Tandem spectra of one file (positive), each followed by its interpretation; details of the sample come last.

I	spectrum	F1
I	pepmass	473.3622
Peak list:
121.0996 | 187
135.1140 | 119
147.1155 | 81 [C11H15+]
163.1439 | 67
181.1220 | 203 [C11H17O2+]
189.1594 | 63
217.1937 | 654 [C16H25+]
269.2216 | 94
287.2366 | 64 [C20H31O+]
305.2461 | 78 [C20H33O2+]
373.2751 | 64 [C24H37O3+]
397.3159 | 71
401.3028 | 122 [C26H41O3+]
437.2791 | 60
437.3382 | 117 [C30H45O2+]
455.3482 | 1000 [C30H47O3+]
456.3509 | 126
473.3575 | 958 [precursor]
Assignment: C30H49O4+; most likely C30H48O4 as [M+H]+. No structure assigned. (p = 0.70). RT = 3.8 min

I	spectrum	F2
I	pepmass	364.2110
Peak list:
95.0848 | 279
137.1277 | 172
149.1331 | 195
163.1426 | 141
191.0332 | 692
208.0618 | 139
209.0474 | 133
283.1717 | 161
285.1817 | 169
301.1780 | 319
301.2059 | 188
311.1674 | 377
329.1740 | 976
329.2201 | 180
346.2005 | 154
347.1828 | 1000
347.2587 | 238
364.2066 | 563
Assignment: Likely metal adduct ion. (p = 0.55). RT = 3.9 min

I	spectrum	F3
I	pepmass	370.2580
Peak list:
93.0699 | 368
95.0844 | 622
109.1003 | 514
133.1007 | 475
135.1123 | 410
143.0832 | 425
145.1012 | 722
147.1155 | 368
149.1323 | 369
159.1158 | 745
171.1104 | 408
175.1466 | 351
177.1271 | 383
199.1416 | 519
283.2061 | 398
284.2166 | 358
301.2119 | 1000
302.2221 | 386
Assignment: Best ion formula, uncertain: C20H36NO5+. RT = 3.9 min

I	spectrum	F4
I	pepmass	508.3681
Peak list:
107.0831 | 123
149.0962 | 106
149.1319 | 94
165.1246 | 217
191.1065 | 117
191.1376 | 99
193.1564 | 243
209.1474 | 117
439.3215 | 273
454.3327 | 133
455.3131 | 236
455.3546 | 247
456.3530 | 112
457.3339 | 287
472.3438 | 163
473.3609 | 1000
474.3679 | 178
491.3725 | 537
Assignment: Mass differences fit 2 H2O to 472.3438, 3 H2O to 454.3327. Candidate ion formulas, none certain: C28H50N3O5+ (88% of fragment height). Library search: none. RT = 3.9 min

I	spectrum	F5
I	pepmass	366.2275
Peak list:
107.0857 | 241 [C8H11+]
109.0621 | 177
125.0575 | 179
135.1190 | 348
161.1333 | 176
171.0647 | 335 [C8H11O4+]
177.1272 | 188 [C12H17O+]
189.1259 | 170 [C13H17O+]
199.0559 | 445
257.1914 | 174 [C18H25O+]
285.1807 | 215
289.1819 | 530 [C18H25O3+]
303.1915 | 1000 [C19H27O3+]
303.2401 | 157
331.1893 | 820 [C20H27O4+]
349.2018 | 521 [C20H29O5+]
350.2072 | 171
366.2282 | 434 [precursor]
Assignment: Best ion formula, uncertain: C20H32NO5+. (p = 0.81). RT = 3.9 min

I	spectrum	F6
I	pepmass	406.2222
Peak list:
88.0749 | 67
107.0829 | 39
119.0840 | 79 [C9H11+]
135.1161 | 104 [C10H15+]
163.1098 | 131 [C11H15O+]
164.1117 | 42
177.0554 | 35
193.0447 | 35
293.1541 | 59 [C20H21O2+]
311.1644 | 643 [C20H23O3+]
312.1652 | 106
329.1726 | 194 [C20H25O4+]
353.2776 | 40
370.2882 | 60
371.1829 | 1000 [C22H27O5+]
371.2565 | 62
372.1861 | 207
389.1985 | 216 [C22H29O6+]
Assignment: C22H32NO6+; most likely C22H28O6 as [M+NH4]+. No structure assigned. (p = 0.83). RT = 4.0 min

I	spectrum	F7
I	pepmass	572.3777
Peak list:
81.0704 | 705 [C6H9+]
105.0686 | 623 [C8H9+]
107.0858 | 1000 [C8H11+]
109.0977 | 589
119.0862 | 627 [C9H11+]
121.1021 | 623
123.0774 | 612
133.1006 | 839
135.1165 | 903 [C10H15+]
145.0990 | 821 [C11H13+]
147.1198 | 795
149.0943 | 920 [C10H13O+]
161.0974 | 735 [C11H13O+]
173.1335 | 739 [C13H17+]
175.1471 | 886 [C13H19+]
185.1234 | 562
217.1536 | 601
572.3779 | 952 [precursor]
Assignment: Best ion formula, uncertain: C30H54NO9+. This ion alone may not settle the call. (p = 0.62). RT = 4.0 min

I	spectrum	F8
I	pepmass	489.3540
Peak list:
121.1017 | 118
135.1172 | 119 [C10H15+]
151.1125 | 114 [C10H15O+]
159.1148 | 172 [C12H15+]
177.1326 | 142
189.1616 | 166 [C14H21+]
201.1640 | 132 [C15H21+]
295.1679 | 155
313.1741 | 214
413.3086 | 145 [C27H41O3+]
437.3013 | 285 [C29H41O3+]
453.3323 | 418 [C30H45O3+]
455.3113 | 530 [C29H43O4+]
471.3409 | 585 [C30H47O4+]
472.3006 | 138
472.3442 | 143
473.3181 | 204
489.3564 | 1000 [precursor]
Assignment: Best ion formula, uncertain: C30H49O5+. (p = 0.57). RT = 4.0 min

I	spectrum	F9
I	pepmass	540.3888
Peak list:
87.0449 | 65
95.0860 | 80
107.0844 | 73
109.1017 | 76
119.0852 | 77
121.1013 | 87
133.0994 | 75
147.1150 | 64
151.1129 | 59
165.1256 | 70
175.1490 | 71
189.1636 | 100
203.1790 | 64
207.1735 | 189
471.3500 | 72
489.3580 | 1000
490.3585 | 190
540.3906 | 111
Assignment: C30H54NO7+; most likely C30H50O7 as [M+NH4]+. No structure assigned. RT = 4.0 min

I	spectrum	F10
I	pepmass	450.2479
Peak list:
225.1285 | 37
253.1214 | 33
267.1739 | 122 [C19H23O+]
277.1562 | 50
295.1675 | 253
296.1683 | 41
313.1783 | 1000 [C20H25O3+]
314.1803 | 136
355.1906 | 33
433.2206 | 30
433.3247 | 34
Assignment: C24H36NO7+; most likely C24H32O7 as [M+NH4]+. No structure assigned. (p = 0.88). RT = 4.1 min

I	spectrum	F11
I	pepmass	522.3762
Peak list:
95.0864 | 146 [C7H11+]
109.0636 | 128 [C7H9O+]
109.1011 | 157 [C8H13+]
123.0780 | 117
125.0972 | 126 [C8H13O+]
141.0915 | 190 [C8H13O2+]
149.0961 | 117 [C10H13O+]
207.1707 | 199
345.2439 | 376 [C22H33O3+]
411.2841 | 178 [C27H39O3+]
451.3127 | 162
453.3296 | 216
469.3302 | 297 [C30H45O4+]
471.3438 | 723
472.3573 | 165 [C26H50NO6+]
487.3404 | 1000 [C30H47O5+]
488.3445 | 170
505.3516 | 327 [C30H49O6+]
Assignment: C30H52NO6+; most likely C30H48O6 as [M+NH4]+. No structure assigned. This scan alone may not settle the call. (p = 0.87). RT = 4.1 min

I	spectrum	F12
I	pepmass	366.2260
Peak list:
119.0851 | 122 [C9H11+]
125.0596 | 151 [C7H9O2+]
135.1160 | 263 [C10H15+]
161.1316 | 396
171.0644 | 665 [C8H11O4+]
179.1388 | 230
199.0605 | 476 [C9H11O5+]
245.1590 | 122
285.2182 | 238
289.1762 | 1000 [C18H25O3+]
290.1816 | 128
303.1889 | 237
330.2841 | 142
331.1904 | 325 [C20H27O4+]
331.2265 | 190
349.2016 | 295 [C20H29O5+]
349.2342 | 191
366.2281 | 279 [precursor]
Assignment: Best ion formula, uncertain: C20H32NO5+. (p = 0.61). RT = 4.2 min

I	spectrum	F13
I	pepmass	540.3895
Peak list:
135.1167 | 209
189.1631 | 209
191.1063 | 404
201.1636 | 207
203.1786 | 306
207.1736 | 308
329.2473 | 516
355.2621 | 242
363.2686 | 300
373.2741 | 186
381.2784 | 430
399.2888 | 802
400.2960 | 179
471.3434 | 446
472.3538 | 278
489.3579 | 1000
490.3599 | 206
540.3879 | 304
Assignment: Ion formula C30H54NO7+; adduct and structure open. This scan alone may not settle the call. RT = 4.2 min

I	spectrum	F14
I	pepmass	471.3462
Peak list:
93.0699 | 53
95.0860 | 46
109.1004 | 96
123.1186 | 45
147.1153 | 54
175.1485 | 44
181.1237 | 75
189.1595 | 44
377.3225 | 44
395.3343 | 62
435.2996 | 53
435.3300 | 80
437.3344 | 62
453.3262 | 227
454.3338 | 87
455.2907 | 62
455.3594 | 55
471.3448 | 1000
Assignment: Ion formula C30H47O4+; adduct and structure open. This scan alone may not settle the call. RT = 4.2 min

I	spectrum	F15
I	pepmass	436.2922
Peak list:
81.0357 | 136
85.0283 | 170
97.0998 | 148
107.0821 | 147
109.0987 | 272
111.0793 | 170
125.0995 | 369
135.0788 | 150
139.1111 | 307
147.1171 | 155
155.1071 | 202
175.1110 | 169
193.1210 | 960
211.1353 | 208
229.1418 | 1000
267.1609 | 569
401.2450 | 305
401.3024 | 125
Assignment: By mass alone: 97.0998 C7H13+. Formula: undetermined. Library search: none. RT = 4.2 min

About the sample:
Source: Euphorbia milii
MS platform: Maxis II q-TOF
Preparation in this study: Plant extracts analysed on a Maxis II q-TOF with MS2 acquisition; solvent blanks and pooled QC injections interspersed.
Title: Various plant parts
Keywords: Euphorbia, LC-MS
